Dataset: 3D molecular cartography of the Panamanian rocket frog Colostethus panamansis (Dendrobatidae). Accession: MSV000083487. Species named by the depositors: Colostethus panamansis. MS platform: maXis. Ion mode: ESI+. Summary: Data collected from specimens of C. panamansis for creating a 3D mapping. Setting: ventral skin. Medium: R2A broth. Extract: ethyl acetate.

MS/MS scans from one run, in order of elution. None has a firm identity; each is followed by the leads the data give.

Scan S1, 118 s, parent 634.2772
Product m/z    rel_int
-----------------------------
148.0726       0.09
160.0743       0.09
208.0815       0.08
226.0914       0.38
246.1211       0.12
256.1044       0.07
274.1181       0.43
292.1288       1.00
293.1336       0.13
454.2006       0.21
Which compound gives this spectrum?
Tentative formulas, best first: C34H40N3O9+ 0.11. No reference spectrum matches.

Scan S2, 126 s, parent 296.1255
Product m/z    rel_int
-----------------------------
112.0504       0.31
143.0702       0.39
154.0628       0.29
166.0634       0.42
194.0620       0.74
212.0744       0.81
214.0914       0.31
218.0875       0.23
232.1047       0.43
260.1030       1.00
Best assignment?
Losses from the precursor: 2 H2O to 260.1030. No formula scored well. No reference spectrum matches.

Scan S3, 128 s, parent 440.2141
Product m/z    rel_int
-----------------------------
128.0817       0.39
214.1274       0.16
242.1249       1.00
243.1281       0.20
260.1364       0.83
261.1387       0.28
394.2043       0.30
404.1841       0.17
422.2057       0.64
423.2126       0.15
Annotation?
Losses from the precursor: H2O to 422.2057. No formula scored well. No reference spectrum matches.

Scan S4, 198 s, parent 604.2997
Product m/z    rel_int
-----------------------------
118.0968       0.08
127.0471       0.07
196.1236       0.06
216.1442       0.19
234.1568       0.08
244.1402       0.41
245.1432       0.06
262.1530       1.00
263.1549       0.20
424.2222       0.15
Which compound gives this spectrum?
By mass alone: 118.0968 C4H12N3O+. Tentative formulas, best first: C29H42N5O9+ 0.30. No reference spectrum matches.

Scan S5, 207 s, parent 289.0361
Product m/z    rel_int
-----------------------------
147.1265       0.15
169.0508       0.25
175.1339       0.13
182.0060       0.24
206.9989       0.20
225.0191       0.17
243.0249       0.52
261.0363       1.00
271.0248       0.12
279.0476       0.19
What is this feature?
Losses from the precursor: H2O to 271.0248, CH2O2 + H2O to 225.0191. No formula scored well. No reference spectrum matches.

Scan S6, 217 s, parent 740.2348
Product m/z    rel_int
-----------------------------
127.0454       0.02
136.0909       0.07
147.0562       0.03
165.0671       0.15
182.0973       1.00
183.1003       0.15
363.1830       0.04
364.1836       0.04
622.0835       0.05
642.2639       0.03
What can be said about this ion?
Best ion formula, uncertain: C34H39FN7O7S2+. Estimated probability 0.65.
Structure candidates for C34H38FN7O7S2 [M+H]+, most likely first: CC(C)C(C(=O)NC(Cc1ccc(OCCF)cc1)C(=O)NCCc1ccc(O)cc1)n1cc(COc2ccc3nc(S(N)(=O)=O)sc3c2)nn1 (in silico) 0.11; none of these 0.89
Peak formulas, by exact mass: 136.0909 C4H14N3S+

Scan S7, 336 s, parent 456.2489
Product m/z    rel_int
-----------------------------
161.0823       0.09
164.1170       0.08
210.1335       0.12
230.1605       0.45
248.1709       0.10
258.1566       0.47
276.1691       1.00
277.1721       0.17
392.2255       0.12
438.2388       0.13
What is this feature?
Losses from the precursor: H2O to 438.2388. Tentative formulas, best first: C25H34N3O5+ 0.59. If right, neutral C25H33N3O5, [M+H]+. Under C25H34N3O5+: fragments: 438.2388 C25H32N3O4+, 276.1691 C15H22N3O2+, 210.1335 C8H20NO5+, 164.1170 C9H14N3+, 161.0823 C7H13O4+. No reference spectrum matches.

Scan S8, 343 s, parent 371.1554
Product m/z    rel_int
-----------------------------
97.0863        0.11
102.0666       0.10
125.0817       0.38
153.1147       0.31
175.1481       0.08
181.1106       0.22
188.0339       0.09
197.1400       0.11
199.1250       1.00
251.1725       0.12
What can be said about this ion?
Tentative formulas, best first: C19H23N4O2S+ 0.09. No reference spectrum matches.
